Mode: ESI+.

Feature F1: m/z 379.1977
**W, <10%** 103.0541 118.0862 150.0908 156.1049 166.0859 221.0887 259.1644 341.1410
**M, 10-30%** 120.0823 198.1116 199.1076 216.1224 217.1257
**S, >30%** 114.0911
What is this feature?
By mass alone: 118.0862 C5H12NO2+. RT = 16.6 min

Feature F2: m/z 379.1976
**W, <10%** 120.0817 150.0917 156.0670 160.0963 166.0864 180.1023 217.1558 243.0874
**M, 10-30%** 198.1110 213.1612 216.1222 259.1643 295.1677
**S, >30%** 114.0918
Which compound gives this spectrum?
By mass alone: 120.0817 C8H10N+. RT = 16.6 min

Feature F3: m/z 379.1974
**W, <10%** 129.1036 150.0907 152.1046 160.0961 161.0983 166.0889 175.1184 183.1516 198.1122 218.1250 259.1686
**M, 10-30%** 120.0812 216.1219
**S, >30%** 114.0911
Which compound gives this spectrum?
By mass alone: 129.1036 C6H13N2O+, 120.0812 C8H10N+. RT = 16.6 min

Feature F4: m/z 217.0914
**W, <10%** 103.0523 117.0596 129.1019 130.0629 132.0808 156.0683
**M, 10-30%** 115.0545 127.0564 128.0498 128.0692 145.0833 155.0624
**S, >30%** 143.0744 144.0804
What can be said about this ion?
Unknown. RT = 16.9 min

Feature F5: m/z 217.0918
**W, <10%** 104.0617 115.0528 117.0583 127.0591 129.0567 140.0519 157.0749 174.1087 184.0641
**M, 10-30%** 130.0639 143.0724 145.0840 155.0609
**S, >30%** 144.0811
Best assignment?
By mass alone: 144.0811 C10H10N+. RT = 17.0 min

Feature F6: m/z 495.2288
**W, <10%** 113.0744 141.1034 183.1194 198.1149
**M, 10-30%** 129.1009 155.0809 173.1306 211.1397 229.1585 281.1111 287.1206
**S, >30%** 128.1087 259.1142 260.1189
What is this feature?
By mass alone: 128.1087 C7H14NO+. RT = 17.2 min

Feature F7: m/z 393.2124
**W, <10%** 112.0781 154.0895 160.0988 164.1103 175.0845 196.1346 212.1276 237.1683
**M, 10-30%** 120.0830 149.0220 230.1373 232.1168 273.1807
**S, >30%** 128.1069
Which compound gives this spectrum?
Unassigned. RT = 17.5 min

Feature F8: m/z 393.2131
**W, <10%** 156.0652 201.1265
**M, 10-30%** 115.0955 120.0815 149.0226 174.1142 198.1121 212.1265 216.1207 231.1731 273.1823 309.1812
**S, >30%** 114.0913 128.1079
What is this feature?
By mass alone: 120.0815 C8H10N+. RT = 17.8 min

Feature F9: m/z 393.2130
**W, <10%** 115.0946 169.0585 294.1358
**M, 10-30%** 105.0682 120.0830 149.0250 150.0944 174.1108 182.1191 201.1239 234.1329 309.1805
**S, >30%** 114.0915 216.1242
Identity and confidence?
No annotation. RT = 18.0 min

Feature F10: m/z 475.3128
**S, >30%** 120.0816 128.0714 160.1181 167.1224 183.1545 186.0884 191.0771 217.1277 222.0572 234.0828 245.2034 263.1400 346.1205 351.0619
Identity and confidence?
By mass alone: 120.0816 C8H10N+. Often a marker: 120.0816 (phenylalanine immonium); isomers are possible. RT = 18.1 min

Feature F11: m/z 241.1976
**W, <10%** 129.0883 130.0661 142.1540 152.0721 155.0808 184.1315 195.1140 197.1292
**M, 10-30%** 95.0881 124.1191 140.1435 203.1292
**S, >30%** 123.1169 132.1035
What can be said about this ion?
Not annotated. RT = 18.1 min

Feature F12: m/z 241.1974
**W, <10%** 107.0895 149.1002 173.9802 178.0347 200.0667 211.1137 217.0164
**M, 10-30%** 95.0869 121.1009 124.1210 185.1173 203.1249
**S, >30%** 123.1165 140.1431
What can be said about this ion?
By mass alone: 95.0869 C7H11+. RT = 18.2 min

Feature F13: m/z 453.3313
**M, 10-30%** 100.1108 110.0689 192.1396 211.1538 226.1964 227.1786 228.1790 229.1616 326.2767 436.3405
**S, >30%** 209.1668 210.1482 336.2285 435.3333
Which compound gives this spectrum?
By mass alone: 100.1108 C6H14N+. RT = 18.2 min

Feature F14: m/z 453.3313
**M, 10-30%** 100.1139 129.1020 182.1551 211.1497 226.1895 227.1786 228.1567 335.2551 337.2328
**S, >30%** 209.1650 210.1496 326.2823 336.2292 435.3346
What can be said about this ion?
Unknown. RT = 18.2 min

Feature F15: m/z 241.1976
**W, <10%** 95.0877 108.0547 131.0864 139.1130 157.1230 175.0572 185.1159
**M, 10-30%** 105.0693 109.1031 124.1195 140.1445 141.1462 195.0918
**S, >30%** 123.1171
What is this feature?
By mass alone: 131.0864 C10H11+, 123.1171 C9H15+. RT = 18.2 min

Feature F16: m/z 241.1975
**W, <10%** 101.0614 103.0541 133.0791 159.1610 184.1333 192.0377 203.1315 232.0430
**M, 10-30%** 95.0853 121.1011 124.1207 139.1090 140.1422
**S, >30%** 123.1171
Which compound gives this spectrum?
By mass alone: 123.1171 C9H15+. RT = 18.4 min

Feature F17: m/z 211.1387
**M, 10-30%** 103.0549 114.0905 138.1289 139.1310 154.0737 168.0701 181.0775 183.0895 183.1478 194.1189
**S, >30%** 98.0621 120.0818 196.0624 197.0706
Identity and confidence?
By mass alone: 138.1289 C9H16N+. RT = 18.8 min

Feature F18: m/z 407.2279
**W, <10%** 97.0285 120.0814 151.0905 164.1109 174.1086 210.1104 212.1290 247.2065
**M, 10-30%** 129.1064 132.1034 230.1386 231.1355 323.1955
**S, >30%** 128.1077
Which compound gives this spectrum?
By mass alone: 132.1034 C6H14NO2+, 120.0814 C8H10N+. RT = 18.9 min

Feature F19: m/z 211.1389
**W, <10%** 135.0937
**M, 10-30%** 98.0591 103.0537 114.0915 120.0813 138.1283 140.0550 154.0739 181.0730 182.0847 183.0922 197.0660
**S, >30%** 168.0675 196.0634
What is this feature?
By mass alone: 138.1283 C9H16N+. RT = 18.9 min

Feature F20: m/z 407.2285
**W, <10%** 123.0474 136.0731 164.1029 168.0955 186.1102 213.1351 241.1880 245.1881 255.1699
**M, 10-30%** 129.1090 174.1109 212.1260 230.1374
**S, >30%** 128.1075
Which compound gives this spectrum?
Unassigned. RT = 18.9 min

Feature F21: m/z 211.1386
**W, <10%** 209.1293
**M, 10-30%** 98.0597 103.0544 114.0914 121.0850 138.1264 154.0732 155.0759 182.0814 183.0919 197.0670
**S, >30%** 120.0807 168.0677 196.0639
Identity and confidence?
Mass differences fit C4H8 to 155.0759. RT = 18.9 min

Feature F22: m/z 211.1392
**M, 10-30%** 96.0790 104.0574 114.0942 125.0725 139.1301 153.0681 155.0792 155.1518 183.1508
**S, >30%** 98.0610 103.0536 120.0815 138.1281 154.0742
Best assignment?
By mass alone: 138.1281 C9H16N+. RT = 19.0 min

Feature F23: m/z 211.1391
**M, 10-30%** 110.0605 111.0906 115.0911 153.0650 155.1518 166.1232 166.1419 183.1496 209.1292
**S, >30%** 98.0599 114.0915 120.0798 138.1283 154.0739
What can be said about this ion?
By mass alone: 138.1283 C9H16N+. RT = 19.1 min

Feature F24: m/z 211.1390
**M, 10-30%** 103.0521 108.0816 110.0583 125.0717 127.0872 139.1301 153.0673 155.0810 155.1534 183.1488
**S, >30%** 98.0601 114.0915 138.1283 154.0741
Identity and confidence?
By mass alone: 155.1534 C9H19N2+, 138.1283 C9H16N+. RT = 19.1 min

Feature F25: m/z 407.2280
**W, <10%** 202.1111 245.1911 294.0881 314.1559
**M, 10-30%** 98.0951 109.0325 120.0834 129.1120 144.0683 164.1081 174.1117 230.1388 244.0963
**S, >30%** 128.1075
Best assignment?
By mass alone: 98.0951 C6H12N+. RT = 19.2 min

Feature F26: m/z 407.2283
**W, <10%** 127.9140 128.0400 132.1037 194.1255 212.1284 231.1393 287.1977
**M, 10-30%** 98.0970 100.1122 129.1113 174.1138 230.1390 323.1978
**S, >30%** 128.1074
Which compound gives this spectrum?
By mass alone: 100.1122 C6H14N+, 98.0970 C6H12N+. RT = 19.2 min

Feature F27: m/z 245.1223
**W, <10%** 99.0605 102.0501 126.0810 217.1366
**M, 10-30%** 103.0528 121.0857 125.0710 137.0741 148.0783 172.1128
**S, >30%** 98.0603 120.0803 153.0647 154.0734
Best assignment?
By mass alone: 172.1128 C12H14N+. RT = 19.8 min

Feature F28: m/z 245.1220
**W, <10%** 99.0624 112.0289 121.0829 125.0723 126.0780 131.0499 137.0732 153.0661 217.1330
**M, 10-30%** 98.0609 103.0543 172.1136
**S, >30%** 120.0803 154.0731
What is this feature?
Unassigned. RT = 19.8 min

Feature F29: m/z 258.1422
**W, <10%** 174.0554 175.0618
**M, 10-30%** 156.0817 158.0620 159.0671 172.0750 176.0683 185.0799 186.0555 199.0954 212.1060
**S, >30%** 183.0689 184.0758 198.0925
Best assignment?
Reads as calcium adduct ion (CaC14H22N2+). Confidence 0.60. RT = 25.3 min

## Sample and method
Sample origin: Pseudomonas aeruginosa
Mass spectrometer: maXis
Preparation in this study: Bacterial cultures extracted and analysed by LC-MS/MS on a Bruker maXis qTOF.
Genotype: wild type
Strain: PAO1
Title: Paeruginosa PAO1 - PhzF2 metabolomics
Accession: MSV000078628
